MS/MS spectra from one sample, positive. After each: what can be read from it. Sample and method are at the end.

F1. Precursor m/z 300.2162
mass=81.0702, height=5 C6H9+;
mass=89.0597, height=47;
mass=93.0697, height=4 C7H9+;
mass=95.0856, height=12 C7H11+;
mass=107.0857, height=4 C8H11+ (C8H19NO4 lost);
mass=121.1011, height=6 C9H13+ (C7H17NO4 lost);
mass=125.0963, height=6 C8H13O+ (C8H17NO3 lost);
mass=130.0651, height=100 C9H8N+ (C7H22O4 lost);
mass=133.0858, height=29;
mass=133.1007, height=5 C10H13+ (C6H17NO4 lost);
mass=149.0596, height=32 C9H9O2+ (C7H21NO2 lost);
mass=159.1173, height=13 C12H15+ (C4H15NO4 lost);
mass=177.1134, height=4;
mass=177.1270, height=7;
mass=181.1228, height=4 C11H17O2+ (C5H13NO2 lost);
mass=205.1224, height=65 C13H17O2+ (C3H13NO2 lost);
mass=223.1330, height=19 C13H19O3+ (C3H11NO lost);
mass=283.1750, height=16
ID: Best ion formula, uncertain: C16H30NO4+. (p = 0.81). RT = 205 s

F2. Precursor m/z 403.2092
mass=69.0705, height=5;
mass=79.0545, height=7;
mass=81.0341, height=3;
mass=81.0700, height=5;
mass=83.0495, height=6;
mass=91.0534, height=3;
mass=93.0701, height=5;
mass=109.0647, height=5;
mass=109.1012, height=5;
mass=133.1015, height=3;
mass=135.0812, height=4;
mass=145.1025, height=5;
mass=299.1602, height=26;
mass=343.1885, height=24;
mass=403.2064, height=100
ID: Candidate ion formulas, none certain: C21H30F3O4+ 0.26. Mass differences fit C2H4O2 to 343.1885. Low-mass fragments fit 135.0812 C9H11O+, 133.1015 C10H13+, 109.1012 C8H13+, 93.0701 C7H9+, 91.0534 C7H7+, 83.0495 C5H7O+, 81.0700 C6H9+, 81.0341 C5H5O+, 79.0545 C6H7+, 69.0705 C5H9+. RT = 205 s

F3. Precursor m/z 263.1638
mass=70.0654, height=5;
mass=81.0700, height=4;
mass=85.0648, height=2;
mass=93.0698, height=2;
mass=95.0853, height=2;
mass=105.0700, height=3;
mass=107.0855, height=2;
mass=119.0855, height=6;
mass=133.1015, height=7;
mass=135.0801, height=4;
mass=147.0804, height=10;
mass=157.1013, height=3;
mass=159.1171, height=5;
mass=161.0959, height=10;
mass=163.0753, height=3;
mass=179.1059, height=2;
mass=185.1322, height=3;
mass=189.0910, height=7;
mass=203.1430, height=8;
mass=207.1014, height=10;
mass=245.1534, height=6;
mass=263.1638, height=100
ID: Mass differences fit H2O to 245.1534, C4H8 to 207.1014, C2H4O2 to 203.1430. Low-mass fragments fit 159.1171 C12H15+, 157.1013 C12H13+, 133.1015 C10H13+, 119.0855 C9H11+, 107.0855 C8H11+, 105.0700 C8H9+, 95.0853 C7H11+, 93.0698 C7H9+, 85.0648 C5H9O+, 81.0700 C6H9+, 70.0654 C4H8N+. Possible markers: 70.0654 (proline immonium). RT = 206 s

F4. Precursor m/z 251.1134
mass=57.0704, height=26 C4H9+ (C7H14O2S2 lost);
mass=67.0546, height=52 C5H7+ (C6H16O2S2 lost);
mass=69.0702, height=39 C5H9+ (C6H14O2S2 lost);
mass=71.0858, height=33 C5H11+ (C6H12O2S2 lost);
mass=80.9480, height=24;
mass=81.0701, height=70 C6H9+ (C5H14O2S2 lost);
mass=83.0857, height=18 C6H11+ (C5H12O2S2 lost);
mass=86.9900, height=22 C3H3OS+ (C8H20OS lost);
mass=87.0264, height=25 C4H7S+ (C7H16O2S lost);
mass=92.9827, height=47 C2H5S2+ (C9H18O2 lost);
mass=93.0698, height=27 C7H9+ (C4H14O2S2 lost);
mass=95.0854, height=63 C7H11+ (C4H12O2S2 lost);
mass=104.9826, height=68 C3H5S2+ (C8H18O2 lost);
mass=107.0857, height=22 C8H11+ (C3H12O2S2 lost);
mass=109.1012, height=22 C8H13+ (C3H10O2S2 lost);
mass=120.9775, height=32 C3H5OS2+ (C8H18O lost);
mass=123.1163, height=16 C9H15+ (C2H8O2S2 lost);
mass=149.1328, height=26 C11H17+ (H6O2S2 lost);
mass=167.1427, height=12 C11H19O+ (H4OS2 lost);
mass=181.1048, height=20 C11H17S+ (H6O2S lost);
mass=233.1022, height=20 C11H21OS2+ (H2O lost);
mass=251.1122, height=100 precursor
ID: Best ion formula, uncertain: C11H23O2S2+. (p = 0.63). RT = 207 s

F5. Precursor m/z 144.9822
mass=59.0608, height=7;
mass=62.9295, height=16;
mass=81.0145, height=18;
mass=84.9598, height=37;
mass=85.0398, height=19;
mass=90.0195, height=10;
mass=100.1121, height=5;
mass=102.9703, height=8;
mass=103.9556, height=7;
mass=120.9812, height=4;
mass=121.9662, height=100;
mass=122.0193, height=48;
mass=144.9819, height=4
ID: Likely inorganic or metal-containing ion. (p = 0.80). RT = 207 s

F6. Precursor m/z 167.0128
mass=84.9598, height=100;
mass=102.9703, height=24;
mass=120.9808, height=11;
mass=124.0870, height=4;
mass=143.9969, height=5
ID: Likely inorganic or metal-containing ion. (p = 0.80). RT = 210 s

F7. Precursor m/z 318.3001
mass=67.0546, height=4 C5H7+;
mass=71.0861, height=4 C5H11+;
mass=74.0968, height=3 C4H12N+;
mass=74.1053, height=3;
mass=79.0546, height=4 C6H7+;
mass=81.0701, height=3 C6H9+;
mass=88.0759, height=6 C4H10NO+;
mass=93.0703, height=4 C7H9+;
mass=95.0858, height=6 C7H11+;
mass=102.0916, height=3 C5H12NO+;
mass=105.0697, height=3 C8H9+;
mass=107.0855, height=4 C8H11+;
mass=109.1014, height=7 C8H13+;
mass=109.1129, height=3;
mass=119.0855, height=4 C9H11+ (C9H29NO3 lost);
mass=121.1014, height=3 C9H13+ (C9H27NO3 lost);
mass=131.0858, height=4;
mass=131.9784, height=3;
mass=133.1012, height=4 C10H13+ (C8H27NO3 lost);
mass=189.1639, height=4;
mass=256.2631, height=44 C16H34NO+ (C2H6O2 lost);
mass=318.3003, height=100 precursor
ID: Best ion formula, uncertain: C18H40NO3+. (p = 0.82). RT = 211 s

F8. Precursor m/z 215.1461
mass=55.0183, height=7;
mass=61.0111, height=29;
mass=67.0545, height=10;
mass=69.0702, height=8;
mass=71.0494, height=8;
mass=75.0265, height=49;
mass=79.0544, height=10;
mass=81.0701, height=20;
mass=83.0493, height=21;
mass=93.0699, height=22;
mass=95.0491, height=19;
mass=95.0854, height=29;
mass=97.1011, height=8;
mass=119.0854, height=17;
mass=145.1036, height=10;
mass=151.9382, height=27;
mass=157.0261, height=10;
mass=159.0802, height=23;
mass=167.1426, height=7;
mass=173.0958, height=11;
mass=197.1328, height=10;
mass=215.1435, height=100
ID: Candidate ion formulas, none certain: C12H23OS+ 0.83. The first would be C12H22OS as [M+H]+. Assuming C12H23OS+: peaks explained: 167.1426 C11H19O+, 145.1036 C8H17S+, 119.0854 C9H11+, 97.1011 C7H13+, 95.0854 C7H11+, 95.0491 C6H7O+, 93.0699 C7H9+, 83.0493 C5H7O+, 81.0701 C6H9+, 79.0544 C6H7+, 75.0265 C3H7S+, 71.0494 C4H7O+, 69.0702 C5H9+, 67.0545 C5H7+, 61.0111 C2H5S+, 55.0183 C3H3O+. Mass differences fit CH4S to 167.1426. RT = 212 s

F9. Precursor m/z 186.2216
mass=55.9349, height=13;
mass=57.0704, height=79 C4H9+ (C8H19N lost);
mass=71.0858, height=54 C5H11+ (C7H17N lost);
mass=83.0855, height=4 C6H11+ (C6H17N lost);
mass=84.9598, height=32;
mass=85.1013, height=24 C6H13+ (C6H15N lost);
mass=88.0216, height=11;
mass=102.9703, height=11;
mass=105.9348, height=4;
mass=116.0022, height=5;
mass=116.9517, height=8;
mass=116.9971, height=5;
mass=118.9675, height=5;
mass=119.9753, height=19;
mass=123.9454, height=9;
mass=128.9509, height=5;
mass=159.0079, height=5;
mass=163.0026, height=5;
mass=163.9406, height=11;
mass=177.0183, height=10;
mass=181.9509, height=8;
mass=186.2218, height=100 precursor
ID: Ion formula C12H28N+; adduct and structure open. Likely class: Organonitrogen compounds. A better scan would help confirm this. (p = 0.97). RT = 212 s

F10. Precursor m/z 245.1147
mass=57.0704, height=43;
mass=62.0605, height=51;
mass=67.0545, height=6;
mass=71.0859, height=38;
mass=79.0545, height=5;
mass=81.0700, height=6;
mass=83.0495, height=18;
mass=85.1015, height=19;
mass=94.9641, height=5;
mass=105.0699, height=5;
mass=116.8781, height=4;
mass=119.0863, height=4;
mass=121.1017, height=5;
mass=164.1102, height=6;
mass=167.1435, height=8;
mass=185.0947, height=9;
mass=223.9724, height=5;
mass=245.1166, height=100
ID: Mass differences fit C2H4O2 to 185.0947. Low-mass fragments fit 121.1017 C9H13+, 119.0863 C9H11+, 105.0699 C8H9+, 85.1015 C6H13+, 83.0495 C5H7O+, 81.0700 C6H9+, 79.0545 C6H7+, 71.0859 C5H11+, 67.0545 C5H7+, 62.0605 C2H8NO+, 57.0704 C4H9+. RT = 213 s

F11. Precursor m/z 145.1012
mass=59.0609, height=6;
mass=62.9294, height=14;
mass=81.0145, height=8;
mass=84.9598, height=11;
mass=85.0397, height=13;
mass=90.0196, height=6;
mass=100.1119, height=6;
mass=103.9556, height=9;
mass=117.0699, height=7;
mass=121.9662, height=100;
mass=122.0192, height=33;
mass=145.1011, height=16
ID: Ion formula C11H13+; adduct and structure open. Another ion of the same compound would help confirm this. Some main peaks are unassigned, so the spectrum may be mixed. RT = 213 s

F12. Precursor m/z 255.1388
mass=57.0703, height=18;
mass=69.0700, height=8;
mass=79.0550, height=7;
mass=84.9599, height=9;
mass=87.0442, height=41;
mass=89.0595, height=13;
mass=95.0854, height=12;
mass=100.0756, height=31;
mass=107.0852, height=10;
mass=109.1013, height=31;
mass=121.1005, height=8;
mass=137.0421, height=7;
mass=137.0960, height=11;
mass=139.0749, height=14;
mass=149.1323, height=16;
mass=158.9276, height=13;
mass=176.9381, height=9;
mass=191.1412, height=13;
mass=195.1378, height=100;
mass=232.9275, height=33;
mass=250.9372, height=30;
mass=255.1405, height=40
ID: Best ion formula, uncertain: C12H24NaO2S+. Another ion of the same compound would help confirm this. RT = 214 s

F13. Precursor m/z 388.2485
mass=56.0499, height=41 C3H6N+;
mass=89.0598, height=44;
mass=98.0601, height=46 C5H8NO+;
mass=105.0698, height=53 C8H9+;
mass=107.0855, height=40 C8H11+;
mass=108.0810, height=68 C7H10N+;
mass=119.0853, height=54 C9H11+;
mass=121.1014, height=41 C9H13+;
mass=133.1016, height=59 C10H13+;
mass=143.0854, height=81 C11H11+;
mass=149.0960, height=54 C10H13O+;
mass=157.1011, height=68 C12H13+;
mass=171.1169, height=61 C13H15+;
mass=172.1119, height=94 C12H14N+;
mass=186.1278, height=44 C13H16N+;
mass=197.1324, height=39 C15H17+ (C8H17NO4 lost);
mass=207.1174, height=42 C16H15+ (C7H19NO4 lost);
mass=215.1438, height=69 C15H19O+ (C8H15NO3 lost);
mass=218.1544, height=50 C14H20NO+ (C9H14O3 lost);
mass=221.1321, height=46;
mass=249.1645, height=66;
mass=278.1902, height=100 C20H24N+ (C3H10O4 lost)
ID: Ion C23H34NO4+, likely [M+H]+ of C23H33NO4; structure open. (p = 0.85). RT = 214 s

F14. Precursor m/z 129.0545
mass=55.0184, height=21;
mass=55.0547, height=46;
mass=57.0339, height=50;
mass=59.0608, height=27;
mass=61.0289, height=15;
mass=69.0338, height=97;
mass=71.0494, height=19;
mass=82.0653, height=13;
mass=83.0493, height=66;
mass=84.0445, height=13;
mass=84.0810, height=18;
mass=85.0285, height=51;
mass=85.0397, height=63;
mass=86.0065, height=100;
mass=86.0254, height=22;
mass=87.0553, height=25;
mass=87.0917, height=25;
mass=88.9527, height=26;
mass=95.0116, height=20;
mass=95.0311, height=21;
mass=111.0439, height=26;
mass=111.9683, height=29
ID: Mass differences fit H2O to 111.0439, CH2O2 to 83.0493, C2H4O2 to 69.0338, C2H2O3 to 55.0547. Low-mass fragments fit 87.0553 C3H7N2O+, 85.0397 C3H5N2O+, 85.0285 C4H5O2+, 84.0445 C4H6NO+, 83.0493 C5H7O+, 71.0494 C4H7O+, 69.0338 C4H5O+, 61.0289 C2H5O2+, 59.0608 C2H7N2+, 57.0339 C3H5O+, 55.0547 C4H7+, 55.0184 C3H3O+. RT = 215 s

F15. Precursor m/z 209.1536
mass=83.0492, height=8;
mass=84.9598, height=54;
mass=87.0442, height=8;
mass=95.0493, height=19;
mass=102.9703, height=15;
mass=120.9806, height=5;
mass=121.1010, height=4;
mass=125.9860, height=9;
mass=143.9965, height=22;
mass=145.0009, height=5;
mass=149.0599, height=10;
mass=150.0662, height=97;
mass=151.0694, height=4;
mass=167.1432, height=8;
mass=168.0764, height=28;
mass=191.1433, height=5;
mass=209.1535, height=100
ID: Ion formula C13H21O2+; adduct and structure open. A better scan would help confirm this. RT = 216 s

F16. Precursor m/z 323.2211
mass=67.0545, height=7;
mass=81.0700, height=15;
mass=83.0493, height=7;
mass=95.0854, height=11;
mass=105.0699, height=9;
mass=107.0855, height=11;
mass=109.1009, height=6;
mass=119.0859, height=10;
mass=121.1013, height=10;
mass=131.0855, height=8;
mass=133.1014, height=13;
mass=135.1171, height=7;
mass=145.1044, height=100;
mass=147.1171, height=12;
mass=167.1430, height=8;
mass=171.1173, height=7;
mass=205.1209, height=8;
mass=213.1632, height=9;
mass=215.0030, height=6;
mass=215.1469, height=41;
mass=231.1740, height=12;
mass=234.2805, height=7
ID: Best ion formula, uncertain: C19H31O4+. Some main peaks are unassigned, so the spectrum may be mixed. RT = 217 s

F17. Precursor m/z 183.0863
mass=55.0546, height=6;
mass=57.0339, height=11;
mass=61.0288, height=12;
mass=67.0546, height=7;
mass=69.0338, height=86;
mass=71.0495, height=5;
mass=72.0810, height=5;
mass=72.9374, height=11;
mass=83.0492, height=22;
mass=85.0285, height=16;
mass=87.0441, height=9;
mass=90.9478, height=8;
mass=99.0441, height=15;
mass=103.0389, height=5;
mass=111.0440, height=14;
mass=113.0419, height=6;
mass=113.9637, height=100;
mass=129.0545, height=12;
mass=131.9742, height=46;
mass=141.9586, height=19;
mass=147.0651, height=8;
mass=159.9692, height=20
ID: Ion C6H15O6+, likely [M+H]+ of C6H14O6; structure open. Some main peaks are unassigned, so the spectrum may be mixed. RT = 222 s

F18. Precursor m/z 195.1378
mass=57.0703, height=15 C4H9+ (C8H10O2 lost);
mass=58.0656, height=37;
mass=79.0544, height=18 C6H7+ (C6H12O2 lost);
mass=87.0441, height=29 C4H7O2+ (C8H12 lost);
mass=89.0598, height=38;
mass=93.0699, height=42 C7H9+ (C5H10O2 lost);
mass=105.0546, height=11;
mass=107.0491, height=45 C7H7O+ (C5H12O lost);
mass=107.0857, height=10 C8H11+ (C4H8O2 lost);
mass=109.0650, height=10 C7H9O+ (C5H10O lost);
mass=111.0804, height=8 C7H11O+ (C5H8O lost);
mass=113.9636, height=28;
mass=121.0651, height=7 C8H9O+ (C4H10O lost);
mass=125.0597, height=11 C7H9O2+ (C5H10 lost);
mass=131.9742, height=16;
mass=135.0440, height=99;
mass=135.0804, height=23 C9H11O+ (C3H8O lost);
mass=135.1168, height=11 C10H15+ (C2H4O2 lost);
mass=136.0474, height=23;
mass=163.1115, height=12 C11H15O+ (CH4O lost);
mass=177.0910, height=28;
mass=195.1386, height=100 precursor
ID: Ion formula C12H19O2+; adduct and structure open. (p = 0.99). RT = 223 s.
Possible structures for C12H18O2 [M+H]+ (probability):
- C=C(C)C1CC=C(C)C(OC(C)=O)C1 0.10
- other 0.90

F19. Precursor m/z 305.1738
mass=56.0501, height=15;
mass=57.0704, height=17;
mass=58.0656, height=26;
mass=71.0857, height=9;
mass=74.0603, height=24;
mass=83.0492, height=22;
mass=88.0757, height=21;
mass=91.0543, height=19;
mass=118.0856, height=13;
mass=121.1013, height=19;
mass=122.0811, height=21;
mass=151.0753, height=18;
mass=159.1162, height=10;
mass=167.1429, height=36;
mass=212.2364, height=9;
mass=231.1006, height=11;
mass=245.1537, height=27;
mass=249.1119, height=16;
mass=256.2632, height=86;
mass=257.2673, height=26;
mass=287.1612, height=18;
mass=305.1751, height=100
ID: Ion formula C18H25O4+; adduct and structure open. A better scan would help confirm this. RT = 224 s

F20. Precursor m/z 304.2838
mass=57.0704, height=7 C4H9+;
mass=58.0656, height=6 C3H8N+;
mass=67.0546, height=5 C5H7+;
mass=71.0859, height=5 C5H11+;
mass=74.0603, height=7 C3H8NO+;
mass=81.0700, height=7 C6H9+;
mass=83.0493, height=38 C5H7O+;
mass=88.0756, height=8 C4H10NO+;
mass=91.0541, height=8 C7H7+;
mass=93.0700, height=7 C7H9+;
mass=97.0648, height=6 C6H9O+;
mass=107.0856, height=7 C8H11+ (C9H27NO3 lost);
mass=121.1012, height=8 C9H13+ (C8H25NO3 lost);
mass=122.0812, height=8 C4H12NO3+ (C13H26 lost);
mass=123.1166, height=7 C9H15+ (C8H23NO3 lost);
mass=149.1328, height=5 C11H17+ (C6H21NO3 lost);
mass=167.1431, height=100 C11H19O+ (C6H19NO2 lost);
mass=168.1466, height=6;
mass=245.1533, height=6;
mass=256.2633, height=29 C16H34NO+ (CH4O2 lost);
mass=287.1653, height=6;
mass=304.2827, height=94 precursor
ID: Best ion formula, uncertain: C17H38NO3+. (p = 0.61). RT = 224 s

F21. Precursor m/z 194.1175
mass=58.0656, height=16 C3H8N+ (C8H8O2 lost);
mass=89.0597, height=4;
mass=107.0495, height=3 C7H7O+ (C4H9NO lost);
mass=135.0440, height=51 C8H7O2+ (C3H9N lost);
mass=194.1176, height=100 precursor
ID: Tentatively (4-carboxyphenyl)methyl-trimethylazanium, C[N+](C)(C)Cc1ccc(C(=O)O)cc1 (C11H16NO2, [M]+). (p = 0.58). RT = 226 s.
Possible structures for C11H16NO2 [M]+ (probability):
- (4-carboxyphenyl)methyl-trimethylazanium, C[N+](C)(C)Cc1ccc(C(=O)O)cc1 0.58
- (3-carboxyphenyl)methyl-trimethylazanium, C[N+](C)(C)Cc1cccc(C(=O)O)c1 0.06
- other 0.36

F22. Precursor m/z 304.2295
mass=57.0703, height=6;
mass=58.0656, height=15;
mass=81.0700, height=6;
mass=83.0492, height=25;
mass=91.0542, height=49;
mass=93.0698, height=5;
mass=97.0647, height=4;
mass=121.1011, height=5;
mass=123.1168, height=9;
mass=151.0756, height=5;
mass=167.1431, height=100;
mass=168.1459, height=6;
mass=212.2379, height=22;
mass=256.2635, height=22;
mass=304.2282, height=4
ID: Candidate ion formulas, none certain: C16H34NO2S+ 0.22. Low-mass fragments fit 93.0698 C7H9+, 91.0542 C7H7+, 83.0492 C5H7O+, 81.0700 C6H9+, 58.0656 C3H8N+, 57.0703 C4H9+. Possible markers: 91.0542 (benzyl or tropylium). RT = 226 s

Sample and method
Source given for the study: environmental samples
Mass spectrometer: Q Exactive
Preparation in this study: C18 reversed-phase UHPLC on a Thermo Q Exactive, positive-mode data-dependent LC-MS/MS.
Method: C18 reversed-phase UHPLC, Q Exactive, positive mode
Dataset: EMP 500 Metabolomics
